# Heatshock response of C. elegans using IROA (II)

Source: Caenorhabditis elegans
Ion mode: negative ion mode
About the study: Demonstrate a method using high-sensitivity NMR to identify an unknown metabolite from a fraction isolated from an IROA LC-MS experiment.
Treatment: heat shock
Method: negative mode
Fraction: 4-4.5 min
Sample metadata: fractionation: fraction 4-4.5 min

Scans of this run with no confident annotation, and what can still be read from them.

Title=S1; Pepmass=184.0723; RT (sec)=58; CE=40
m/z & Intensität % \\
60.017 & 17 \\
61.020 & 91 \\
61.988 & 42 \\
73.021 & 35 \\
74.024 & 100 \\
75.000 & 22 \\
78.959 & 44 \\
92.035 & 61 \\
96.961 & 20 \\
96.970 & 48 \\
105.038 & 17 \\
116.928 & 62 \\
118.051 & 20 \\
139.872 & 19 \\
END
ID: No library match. No confident formula.

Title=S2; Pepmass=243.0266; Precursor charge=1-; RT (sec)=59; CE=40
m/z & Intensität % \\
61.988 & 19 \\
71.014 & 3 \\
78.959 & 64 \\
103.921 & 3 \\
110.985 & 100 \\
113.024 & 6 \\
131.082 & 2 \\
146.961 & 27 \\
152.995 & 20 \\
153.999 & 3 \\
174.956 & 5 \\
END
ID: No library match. No confident formula. Precursor loses C5H8O4 to 110.985.

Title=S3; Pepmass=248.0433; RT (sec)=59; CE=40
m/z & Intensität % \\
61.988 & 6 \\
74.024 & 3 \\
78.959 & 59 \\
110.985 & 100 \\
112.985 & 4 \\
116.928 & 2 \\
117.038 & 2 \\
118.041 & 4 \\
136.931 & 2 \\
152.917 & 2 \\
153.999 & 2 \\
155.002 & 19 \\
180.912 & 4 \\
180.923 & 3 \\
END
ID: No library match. Tentative formulas, best first: C7H11N3O5P-, score 0.62. The first would be C7H12N3O5P as [M-H]-. If C7H11N3O5P-: assigned ions: 110.985 CH4O4P-, 78.959 O3P-.

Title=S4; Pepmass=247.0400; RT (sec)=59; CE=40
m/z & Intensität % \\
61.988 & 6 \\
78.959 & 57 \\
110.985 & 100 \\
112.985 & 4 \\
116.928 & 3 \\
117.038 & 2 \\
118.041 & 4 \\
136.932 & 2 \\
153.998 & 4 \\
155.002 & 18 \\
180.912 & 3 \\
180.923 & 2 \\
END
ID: Likely inorganic or metal-containing ion.

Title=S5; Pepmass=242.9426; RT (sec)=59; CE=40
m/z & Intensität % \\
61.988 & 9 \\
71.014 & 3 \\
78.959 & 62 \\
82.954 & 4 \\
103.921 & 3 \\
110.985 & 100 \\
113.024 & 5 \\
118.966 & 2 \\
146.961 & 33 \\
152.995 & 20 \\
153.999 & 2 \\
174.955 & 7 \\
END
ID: Likely inorganic or metal-containing ion. The spectrum may be mixed.

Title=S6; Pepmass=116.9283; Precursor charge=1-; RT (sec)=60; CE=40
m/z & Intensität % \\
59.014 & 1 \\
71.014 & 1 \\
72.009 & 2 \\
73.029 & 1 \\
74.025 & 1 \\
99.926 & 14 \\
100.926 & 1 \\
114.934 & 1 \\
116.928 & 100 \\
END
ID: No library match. No confident formula.

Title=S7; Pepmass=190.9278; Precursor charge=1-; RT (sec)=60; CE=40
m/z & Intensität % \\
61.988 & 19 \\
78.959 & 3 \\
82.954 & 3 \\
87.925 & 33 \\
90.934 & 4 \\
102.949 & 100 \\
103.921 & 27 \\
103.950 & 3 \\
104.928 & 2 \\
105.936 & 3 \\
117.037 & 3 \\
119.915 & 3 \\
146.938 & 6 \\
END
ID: Likely inorganic or metal-containing ion.

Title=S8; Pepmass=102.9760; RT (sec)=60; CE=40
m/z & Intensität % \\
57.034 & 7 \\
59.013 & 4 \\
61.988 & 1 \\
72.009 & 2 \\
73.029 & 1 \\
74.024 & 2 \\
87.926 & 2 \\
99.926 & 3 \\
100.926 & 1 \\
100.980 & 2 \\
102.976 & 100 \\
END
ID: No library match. No confident formula. The spectrum may be mixed.
